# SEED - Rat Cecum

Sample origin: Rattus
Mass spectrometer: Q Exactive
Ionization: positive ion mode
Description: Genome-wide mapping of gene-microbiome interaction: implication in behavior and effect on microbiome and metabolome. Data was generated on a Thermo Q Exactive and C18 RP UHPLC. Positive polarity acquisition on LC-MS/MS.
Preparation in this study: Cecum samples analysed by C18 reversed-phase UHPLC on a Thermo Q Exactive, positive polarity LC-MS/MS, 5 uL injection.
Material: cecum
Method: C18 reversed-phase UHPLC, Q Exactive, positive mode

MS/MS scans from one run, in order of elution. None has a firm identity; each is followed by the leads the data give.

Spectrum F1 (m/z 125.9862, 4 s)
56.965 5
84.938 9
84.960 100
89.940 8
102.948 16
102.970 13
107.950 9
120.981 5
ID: Reads as inorganic or metal-containing ion.

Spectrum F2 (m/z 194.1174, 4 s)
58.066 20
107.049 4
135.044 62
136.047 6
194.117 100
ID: Mass differences fit C3H9N to 135.044. Peaks explained: 135.044 C8H7O2+, 107.049 C7H7O+, 58.066 C3H8N+. Tentatively (4-carboxyphenyl)methyl-trimethylazanium, C[N+](C)(C)Cc1ccc(C(=O)O)cc1 (C11H16NO2, [M]+).
Candidates for C11H16NO2 [M]+, with the chance of each: (4-carboxyphenyl)methyl-trimethylazanium, C[N+](C)(C)Cc1ccc(C(=O)O)cc1: 0.58; (3-carboxyphenyl)methyl-trimethylazanium, C[N+](C)(C)Cc1cccc(C(=O)O)c1: 0.06; other: 0.36

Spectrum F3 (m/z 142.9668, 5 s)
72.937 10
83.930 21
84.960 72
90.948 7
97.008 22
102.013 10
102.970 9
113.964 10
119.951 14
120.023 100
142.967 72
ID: Reads as inorganic or metal-containing ion.

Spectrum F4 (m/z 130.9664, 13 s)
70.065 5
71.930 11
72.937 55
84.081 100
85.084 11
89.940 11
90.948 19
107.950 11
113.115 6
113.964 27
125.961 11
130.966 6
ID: Likely iron adduct ion: FeC2H5NO2+.

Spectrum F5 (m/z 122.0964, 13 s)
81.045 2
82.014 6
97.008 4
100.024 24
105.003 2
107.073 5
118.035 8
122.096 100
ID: Ion C8H12N+, likely [M+H]+ of C8H11N; structure open.

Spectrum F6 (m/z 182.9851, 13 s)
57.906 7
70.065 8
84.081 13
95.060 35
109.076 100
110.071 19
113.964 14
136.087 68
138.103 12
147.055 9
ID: Reads as inorganic or metal-containing ion. This scan alone may not settle the call.

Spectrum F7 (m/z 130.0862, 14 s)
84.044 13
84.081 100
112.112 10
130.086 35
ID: Mass differences fit CH2O2 to 84.081, C2H6O to 84.044. Main product ions: 84.081 C5H10N+, 84.044 C4H6NO+. Tentatively Pipecolic acid, O=C(O)C1CCCCN1 (C6H11NO2, [M+H]+). Class: Carboxylic acids and derivatives.
Candidates for C6H11NO2 [M+H]+, with the chance of each: Pipecolic acid, O=C(O)C1CCCCN1: 0.69; other: 0.31

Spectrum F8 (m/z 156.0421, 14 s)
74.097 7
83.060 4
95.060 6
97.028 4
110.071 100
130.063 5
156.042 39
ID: Reads as inorganic or metal-containing ion. This scan alone may not settle the call.
